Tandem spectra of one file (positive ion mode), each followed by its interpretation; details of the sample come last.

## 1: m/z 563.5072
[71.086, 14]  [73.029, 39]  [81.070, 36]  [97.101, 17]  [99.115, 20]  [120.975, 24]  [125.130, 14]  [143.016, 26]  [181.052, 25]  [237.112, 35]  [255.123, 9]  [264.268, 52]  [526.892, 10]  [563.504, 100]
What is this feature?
By mass alone: 97.101 C7H13+, 81.070 C6H9+, 73.029 C3H5O2+, 71.086 C5H11+. RT 6.9 min.

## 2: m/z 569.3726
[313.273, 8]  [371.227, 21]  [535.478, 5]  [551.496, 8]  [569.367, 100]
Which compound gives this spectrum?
Ion formula probably C30H58NaO4S2+. This ion alone may not settle the call. RT 6.7 min.
Peak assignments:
  569.367 C30H58NaO4S2+ (precursor)
  371.227 C20H35O4S+
  313.273 C19H37O3+

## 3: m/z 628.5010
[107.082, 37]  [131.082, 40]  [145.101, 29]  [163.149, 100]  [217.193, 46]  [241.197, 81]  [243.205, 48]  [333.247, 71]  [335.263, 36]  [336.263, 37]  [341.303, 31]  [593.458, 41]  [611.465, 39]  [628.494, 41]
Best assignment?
Precursor loses H2O + NH3 to 593.458. By mass alone: 163.149 C12H19+, 145.101 C11H13+. RT 6.1 min.

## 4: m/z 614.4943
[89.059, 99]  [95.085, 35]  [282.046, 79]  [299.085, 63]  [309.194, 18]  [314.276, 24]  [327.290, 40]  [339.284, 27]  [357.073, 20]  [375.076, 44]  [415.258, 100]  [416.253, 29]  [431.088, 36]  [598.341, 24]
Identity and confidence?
By mass alone: 95.085 C7H11+, 89.059 C4H9O2+. RT 5.7 min.

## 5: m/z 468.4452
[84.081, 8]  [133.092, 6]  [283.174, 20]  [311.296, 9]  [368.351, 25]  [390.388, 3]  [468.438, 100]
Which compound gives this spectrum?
Ion formula probably C29H58NO3+. RT 5.9 min.
Peak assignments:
  468.438 C29H58NO3+ (precursor)
  368.351 C23H46NO2+
  311.296 C20H39O2+
  84.081 C5H10N+
Candidates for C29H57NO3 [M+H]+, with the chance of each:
  CCCCCCCCCCCCCCCCCC(=O)OCCN1C(C)(C)CC(O)CC1(C)C (0.16)
  CCCCCCCCCCCCCCCCCCOC(=O)CN1C(C)(C)CC(O)CC1(C)C (0.03)
  other (0.81)

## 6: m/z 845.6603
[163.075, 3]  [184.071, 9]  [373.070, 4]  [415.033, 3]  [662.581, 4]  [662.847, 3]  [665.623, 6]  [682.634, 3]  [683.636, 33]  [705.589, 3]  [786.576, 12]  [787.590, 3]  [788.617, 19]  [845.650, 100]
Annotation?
A weak lead: SM 43:4;O2, C48H91N2O6P, [M+Na]+. RT 6.9 min.
Peak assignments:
  845.650 C48H91N2NaO6P+ (precursor)
  786.576 C45H82NNaO6P+ (loss of C3H9N)
  163.075 C10H11O2+

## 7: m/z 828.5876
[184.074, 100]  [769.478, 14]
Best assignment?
Ion formula probably C45H83NO10P+. RT 6.5 min.
Peak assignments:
  184.074 C5H15NO4P+

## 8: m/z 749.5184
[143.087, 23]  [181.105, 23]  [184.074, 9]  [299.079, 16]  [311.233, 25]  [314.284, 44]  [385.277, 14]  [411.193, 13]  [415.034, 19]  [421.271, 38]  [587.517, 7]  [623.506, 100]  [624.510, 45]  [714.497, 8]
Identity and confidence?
Likely formula C43H73O8P ([M+H]+, ion C43H74O8P+). Class: Glycerophospholipids. RT 5.7 min.
Peak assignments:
  623.506 C41H67O4+
  421.271 C21H42O6P+
  311.233 C15H36O4P+
Candidates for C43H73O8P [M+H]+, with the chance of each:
  CCC=CCC=CCC=CCC=CCCCCCCCCC(=O)OC(COC(=O)CCCCCCCC=CCC=CCCC)COP(=O)(O)OCC (0.14)
  CCC=CCC=CCC=CCC=CCCCCCCC(=O)OC(COC(=O)CCCCCCCC=CCC=CCCCCC)COP(=O)(O)OCC (0.10)
  CCC=CCC=CCC=CCCCCCCCCCC(=O)OC(COC(=O)CCCCCCCC=CCC=CCC=CCC)COP(=O)(O)OCC (0.09)
  CCC=CCC=CCC=CCC=CCC=CCC=CCCC(=O)OC(COC(=O)CCCCCCCCCCCCCCC)COP(=O)(O)OCC (0.08)
  CCC=CCC=CCC=CCC=CCCCCC(=O)OC(COC(=O)CCCCCCCCCC=CCC=CCCCCC)COP(=O)(O)OCC (0.07)
  other (0.52)

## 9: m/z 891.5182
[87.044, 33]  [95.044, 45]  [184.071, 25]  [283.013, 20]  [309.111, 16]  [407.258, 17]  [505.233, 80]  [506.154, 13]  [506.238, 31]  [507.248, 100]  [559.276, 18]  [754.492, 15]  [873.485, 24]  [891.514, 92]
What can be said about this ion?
Ion formula probably C50H77NaO10P+. This ion alone may not settle the call. RT 5.3 min.
Peak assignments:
  891.514 C50H77NaO10P+ (precursor)
  559.276 C29H45NaO7P+
  283.013 C13H9NaO4P+
  87.044 C4H7O2+

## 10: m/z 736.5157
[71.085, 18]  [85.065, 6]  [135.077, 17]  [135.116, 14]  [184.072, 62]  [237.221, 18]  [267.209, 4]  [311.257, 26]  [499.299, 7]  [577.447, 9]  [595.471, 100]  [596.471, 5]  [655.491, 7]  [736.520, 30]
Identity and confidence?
Likely formula C38H74NO10P ([M+H]+, ion C38H75NO10P+). Class: Glycerophospholipids. A better scan would help confirm this. RT 5.8 min.
Peak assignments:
  736.520 C38H75NO10P+ (precursor)
  655.491 C34H72O9P+ (loss of C4H3NO)
  595.471 C32H68O7P+
  577.447 C35H61O6+
  311.257 C19H35O3+
  237.221 C16H29O+
  184.072 C5H15NO4P+
  135.116 C10H15+
  85.065 C5H9O+
  71.085 C5H11+

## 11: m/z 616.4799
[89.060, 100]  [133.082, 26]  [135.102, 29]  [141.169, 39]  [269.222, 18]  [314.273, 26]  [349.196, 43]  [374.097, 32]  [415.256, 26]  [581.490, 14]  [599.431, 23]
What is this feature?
By mass alone: 135.102 C6H15O3+, 89.060 C4H9O2+. RT 5.7 min.

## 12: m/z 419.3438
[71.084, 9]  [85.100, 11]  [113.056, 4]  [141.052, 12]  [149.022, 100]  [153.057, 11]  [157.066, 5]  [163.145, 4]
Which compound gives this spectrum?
By mass alone: 85.100 C6H13+, 71.084 C5H11+. RT 5.5 min.

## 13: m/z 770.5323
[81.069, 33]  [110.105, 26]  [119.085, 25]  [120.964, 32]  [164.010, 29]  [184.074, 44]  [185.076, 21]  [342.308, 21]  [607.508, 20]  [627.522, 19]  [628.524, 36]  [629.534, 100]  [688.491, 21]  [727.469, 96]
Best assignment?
By mass alone: 119.085 C9H11+. RT 6.4 min.

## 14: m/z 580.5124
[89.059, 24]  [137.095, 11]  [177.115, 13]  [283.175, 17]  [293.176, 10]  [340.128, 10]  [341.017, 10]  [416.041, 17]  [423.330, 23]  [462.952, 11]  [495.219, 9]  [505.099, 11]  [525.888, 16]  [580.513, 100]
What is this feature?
By mass alone: 89.059 C4H9O2+. RT 5.3 min.

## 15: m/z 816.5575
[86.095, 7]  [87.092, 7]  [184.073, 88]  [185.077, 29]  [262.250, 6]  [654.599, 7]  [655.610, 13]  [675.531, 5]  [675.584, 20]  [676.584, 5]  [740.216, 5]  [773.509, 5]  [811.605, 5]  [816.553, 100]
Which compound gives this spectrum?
Ion formula probably C47H79NO8P+. RT 6.8 min.
Peak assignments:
  816.553 C47H79NO8P+ (precursor)
  773.509 C45H74O8P+ (loss of C2H5N)
  184.073 C5H15NO4P+
  86.095 C5H12N+

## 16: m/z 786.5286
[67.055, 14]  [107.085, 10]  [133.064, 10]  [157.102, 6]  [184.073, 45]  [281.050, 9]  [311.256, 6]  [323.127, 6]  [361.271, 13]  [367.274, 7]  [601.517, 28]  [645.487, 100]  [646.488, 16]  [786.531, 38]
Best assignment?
By mass alone: 157.102 C12H13+, 107.085 C8H11+, 67.055 C5H7+. RT 5.8 min.

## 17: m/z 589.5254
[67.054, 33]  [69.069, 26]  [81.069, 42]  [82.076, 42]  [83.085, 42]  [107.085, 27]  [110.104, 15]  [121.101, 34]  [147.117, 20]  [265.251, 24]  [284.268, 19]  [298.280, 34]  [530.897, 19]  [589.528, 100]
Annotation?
By mass alone: 147.117 C11H15+, 121.101 C9H13+, 107.085 C8H11+, 83.085 C6H11+, 81.069 C6H9+, 69.069 C5H9+, 67.054 C5H7+. RT 6.9 min.

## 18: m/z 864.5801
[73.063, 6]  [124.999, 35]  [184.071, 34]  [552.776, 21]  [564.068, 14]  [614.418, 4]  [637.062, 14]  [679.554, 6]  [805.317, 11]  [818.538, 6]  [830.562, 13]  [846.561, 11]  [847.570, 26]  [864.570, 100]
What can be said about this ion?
Ion formula probably C48H83NO10P+. A better scan would help confirm this. RT 5.2 min.

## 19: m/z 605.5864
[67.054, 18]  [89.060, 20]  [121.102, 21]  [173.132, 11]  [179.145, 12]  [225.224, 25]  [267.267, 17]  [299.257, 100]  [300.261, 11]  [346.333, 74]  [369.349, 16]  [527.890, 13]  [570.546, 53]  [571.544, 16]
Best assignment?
Precursor loses H2O + NH3 to 570.546. By mass alone: 173.132 C13H17+, 121.102 C9H13+, 89.060 C4H9O2+, 67.054 C5H7+. RT 6.9 min.

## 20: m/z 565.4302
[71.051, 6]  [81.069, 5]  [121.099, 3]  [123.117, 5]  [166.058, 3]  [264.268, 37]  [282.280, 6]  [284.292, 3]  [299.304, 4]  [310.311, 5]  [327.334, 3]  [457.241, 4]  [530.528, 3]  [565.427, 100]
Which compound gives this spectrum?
Ion formula probably C32H62NaO4S+. This ion alone may not settle the call. RT 6.9 min.

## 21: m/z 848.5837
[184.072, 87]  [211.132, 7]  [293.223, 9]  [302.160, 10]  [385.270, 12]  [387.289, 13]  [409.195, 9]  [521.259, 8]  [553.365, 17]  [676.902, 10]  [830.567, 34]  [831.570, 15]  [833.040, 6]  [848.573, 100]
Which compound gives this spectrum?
Likely formula C48H82NO9P ([M+H]+, ion C48H83NO9P+). RT 5.2 min.
Peak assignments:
  848.573 C48H83NO9P+ (precursor)
  830.567 C48H81NO8P+ (loss of H2O)
  553.365 C31H54O6P+
  387.289 C25H39O3+
  385.270 C18H42O6P+
  302.160 C14H24NO6+
  293.223 C15H34O3P+
  211.132 C12H19O3+
  184.072 C5H15NO4P+

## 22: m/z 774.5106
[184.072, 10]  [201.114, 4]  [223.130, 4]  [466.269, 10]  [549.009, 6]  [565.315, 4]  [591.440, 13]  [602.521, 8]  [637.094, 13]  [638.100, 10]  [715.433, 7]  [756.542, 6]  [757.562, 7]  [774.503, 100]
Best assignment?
Likely formula C42H74NO8P ([M+Na]+, ion C42H74NNaO8P+). Class: Glycerophospholipids. RT 5.7 min.
Peak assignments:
  774.503 C42H74NNaO8P+ (precursor)
  715.433 C39H65NaO8P+ (loss of C3H9N)
  223.130 C11H20NaO3+
  201.114 C13H15NO+•

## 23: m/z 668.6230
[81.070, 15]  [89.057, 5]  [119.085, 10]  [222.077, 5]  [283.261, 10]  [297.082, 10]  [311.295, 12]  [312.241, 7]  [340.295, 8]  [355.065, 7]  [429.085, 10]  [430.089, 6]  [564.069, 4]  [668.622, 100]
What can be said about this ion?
Ion formula probably C41H82NO5+. A better scan would help confirm this. RT 6.7 min.

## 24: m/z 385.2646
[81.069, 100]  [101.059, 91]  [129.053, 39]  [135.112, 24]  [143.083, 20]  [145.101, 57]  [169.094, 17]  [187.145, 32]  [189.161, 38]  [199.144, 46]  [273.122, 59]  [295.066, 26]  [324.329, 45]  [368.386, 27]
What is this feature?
By mass alone: 145.101 C11H13+, 135.112 C5H15N2O2+, 81.069 C6H9+. RT 5.3 min.

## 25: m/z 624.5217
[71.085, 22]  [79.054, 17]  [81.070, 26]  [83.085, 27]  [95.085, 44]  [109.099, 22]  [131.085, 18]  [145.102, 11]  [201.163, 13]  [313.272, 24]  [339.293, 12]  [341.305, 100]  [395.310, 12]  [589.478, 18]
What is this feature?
Precursor loses H2O + NH3 to 589.478. By mass alone: 145.102 C11H13+, 131.085 C10H11+, 95.085 C7H11+, 83.085 C6H11+, 81.070 C6H9+, 79.054 C6H7+, 71.085 C5H11+. RT 5.8 min.

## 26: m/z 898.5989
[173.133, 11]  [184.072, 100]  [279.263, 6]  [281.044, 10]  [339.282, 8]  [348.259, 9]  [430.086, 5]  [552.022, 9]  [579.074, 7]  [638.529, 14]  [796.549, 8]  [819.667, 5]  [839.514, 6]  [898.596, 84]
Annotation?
A weak lead: PC 44:10;O, C52H84NO9P, [M+H]+. A better scan would help confirm this. RT 5.6 min.
Peak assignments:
  898.596 C52H85NO9P+ (precursor)
  281.044 C16H9O5+
  184.072 C5H15NO4P+
  173.133 C13H17+

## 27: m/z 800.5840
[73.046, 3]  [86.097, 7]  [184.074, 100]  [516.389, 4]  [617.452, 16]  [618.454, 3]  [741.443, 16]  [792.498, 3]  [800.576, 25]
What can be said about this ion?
Likely formula C44H82NO9P ([M+H]+, ion C44H83NO9P+). Class: Glycerophospholipids. RT 5.6 min.
Peak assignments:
  800.576 C44H83NO9P+ (precursor)
  617.452 C34H66O7P+
  184.074 C5H15NO4P+
  86.097 C5H12N+

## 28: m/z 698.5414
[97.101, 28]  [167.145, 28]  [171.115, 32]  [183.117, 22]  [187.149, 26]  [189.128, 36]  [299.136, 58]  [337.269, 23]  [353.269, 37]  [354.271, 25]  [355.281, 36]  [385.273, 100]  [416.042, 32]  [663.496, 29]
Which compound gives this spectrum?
Precursor loses H2O + NH3 to 663.496. By mass alone: 97.101 C7H13+. RT 5.6 min.

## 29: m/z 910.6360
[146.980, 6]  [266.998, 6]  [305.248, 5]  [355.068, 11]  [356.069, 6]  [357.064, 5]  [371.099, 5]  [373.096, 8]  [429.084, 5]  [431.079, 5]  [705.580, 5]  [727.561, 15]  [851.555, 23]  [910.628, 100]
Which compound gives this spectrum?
A weak lead: PC 44:7, C52H90NO8P, [M+Na]+. RT 6.7 min.
Peak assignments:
  910.628 C52H90NNaO8P+ (precursor)
  851.555 C49H81NaO8P+ (loss of C3H9N)
  305.248 C20H33O2+

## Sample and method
MS platform: 6560 Q-TOF LC/MS
Study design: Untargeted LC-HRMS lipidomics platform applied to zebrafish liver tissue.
Run type: pooled QC
Dataset: Lipidomics of zebrafish liver tissues
MassIVE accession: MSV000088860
